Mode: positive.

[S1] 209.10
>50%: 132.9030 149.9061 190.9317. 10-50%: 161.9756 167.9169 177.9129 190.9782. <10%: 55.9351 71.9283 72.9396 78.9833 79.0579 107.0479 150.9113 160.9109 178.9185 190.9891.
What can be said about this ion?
Reads as inorganic or metal-containing ion. RT = 3.7 min

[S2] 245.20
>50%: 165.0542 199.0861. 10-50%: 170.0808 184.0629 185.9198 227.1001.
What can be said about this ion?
Reads as inorganic or metal-containing ion. This scan alone may not settle the call. RT = 3.7 min

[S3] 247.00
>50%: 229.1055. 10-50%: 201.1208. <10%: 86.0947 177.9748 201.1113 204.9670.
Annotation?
Reads as inorganic or metal-containing ion. This scan alone may not settle the call. RT = 3.7 min

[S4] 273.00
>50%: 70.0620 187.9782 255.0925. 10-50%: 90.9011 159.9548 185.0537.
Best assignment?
Reads as inorganic or metal-containing ion. This scan alone may not settle the call. RT = 3.7 min

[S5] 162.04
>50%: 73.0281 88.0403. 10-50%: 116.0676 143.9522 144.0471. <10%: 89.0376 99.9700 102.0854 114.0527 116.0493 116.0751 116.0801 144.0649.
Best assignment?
Fragments with one fitting formula: 73.0281 C3H5O2+. RT = 3.7 min

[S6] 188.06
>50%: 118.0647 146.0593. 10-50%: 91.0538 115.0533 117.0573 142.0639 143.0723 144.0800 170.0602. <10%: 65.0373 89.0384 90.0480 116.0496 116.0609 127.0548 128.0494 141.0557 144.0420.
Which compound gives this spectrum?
Reads as inorganic or metal-containing ion. This scan alone may not settle the call. RT = 3.7 min

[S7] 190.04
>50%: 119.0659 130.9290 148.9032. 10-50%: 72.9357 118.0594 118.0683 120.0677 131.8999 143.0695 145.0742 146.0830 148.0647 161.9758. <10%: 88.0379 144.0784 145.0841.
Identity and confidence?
Reads as inorganic or metal-containing ion. This scan alone may not settle the call. RT = 3.7 min

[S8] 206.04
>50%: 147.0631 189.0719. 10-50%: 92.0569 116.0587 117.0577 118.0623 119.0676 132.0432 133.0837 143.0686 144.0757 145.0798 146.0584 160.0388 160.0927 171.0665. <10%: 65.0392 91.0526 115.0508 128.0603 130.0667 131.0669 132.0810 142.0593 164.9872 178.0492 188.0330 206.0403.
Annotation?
Not annotated. RT = 3.7 min

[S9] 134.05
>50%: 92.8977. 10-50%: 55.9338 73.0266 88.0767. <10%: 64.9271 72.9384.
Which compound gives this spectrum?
Reads as inorganic or metal-containing ion. This scan alone may not settle the call. RT = 3.7 min

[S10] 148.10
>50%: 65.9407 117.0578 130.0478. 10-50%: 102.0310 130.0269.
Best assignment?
Reads as inorganic or metal-containing ion. This scan alone may not settle the call. RT = 3.7 min

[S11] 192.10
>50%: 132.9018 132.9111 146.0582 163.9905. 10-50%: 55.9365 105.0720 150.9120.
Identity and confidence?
Reads as inorganic or metal-containing ion. This scan alone may not settle the call. RT = 3.7 min

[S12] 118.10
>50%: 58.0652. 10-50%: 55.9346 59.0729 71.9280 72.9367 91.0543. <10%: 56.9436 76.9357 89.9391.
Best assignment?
Unknown. RT = 3.7 min

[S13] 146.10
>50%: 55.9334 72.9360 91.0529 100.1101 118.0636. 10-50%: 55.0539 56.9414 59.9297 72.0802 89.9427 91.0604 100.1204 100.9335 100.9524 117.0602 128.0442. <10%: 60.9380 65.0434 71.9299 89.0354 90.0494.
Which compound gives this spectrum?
Reads as inorganic or metal-containing ion. This scan alone may not settle the call. RT = 3.7 min

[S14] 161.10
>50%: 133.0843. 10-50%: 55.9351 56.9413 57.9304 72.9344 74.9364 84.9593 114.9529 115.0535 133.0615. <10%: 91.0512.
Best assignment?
Reads as inorganic or metal-containing ion. This scan alone may not settle the call. RT = 3.7 min

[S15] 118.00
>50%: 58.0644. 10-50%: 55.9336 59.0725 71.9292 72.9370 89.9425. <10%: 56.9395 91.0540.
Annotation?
Reads as inorganic or metal-containing ion. RT = 3.7 min

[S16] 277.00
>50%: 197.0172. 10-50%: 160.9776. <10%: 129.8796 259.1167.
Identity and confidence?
Reads as inorganic or metal-containing ion. This scan alone may not settle the call. RT = 3.7 min

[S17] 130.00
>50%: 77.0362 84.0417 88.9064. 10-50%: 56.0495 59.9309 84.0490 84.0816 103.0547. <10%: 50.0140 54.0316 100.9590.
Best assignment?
Reads as inorganic or metal-containing ion. This scan alone may not settle the call. RT = 3.7 min

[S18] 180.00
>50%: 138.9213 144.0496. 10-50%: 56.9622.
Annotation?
Reads as inorganic or metal-containing ion. This scan alone may not settle the call. RT = 3.7 min

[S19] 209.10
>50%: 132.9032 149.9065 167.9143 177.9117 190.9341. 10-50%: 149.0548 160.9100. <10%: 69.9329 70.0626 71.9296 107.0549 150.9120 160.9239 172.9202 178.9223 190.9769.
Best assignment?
Reads as inorganic or metal-containing ion. RT = 3.7 min

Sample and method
Species: Mus musculus
Instrument: ABI Sciex 5600 TripleTOF
Preparation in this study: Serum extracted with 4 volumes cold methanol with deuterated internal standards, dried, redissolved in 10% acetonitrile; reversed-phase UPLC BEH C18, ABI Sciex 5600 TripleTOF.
Material: serum
Treatment: none (chow diet)
Genotype: wild type
Run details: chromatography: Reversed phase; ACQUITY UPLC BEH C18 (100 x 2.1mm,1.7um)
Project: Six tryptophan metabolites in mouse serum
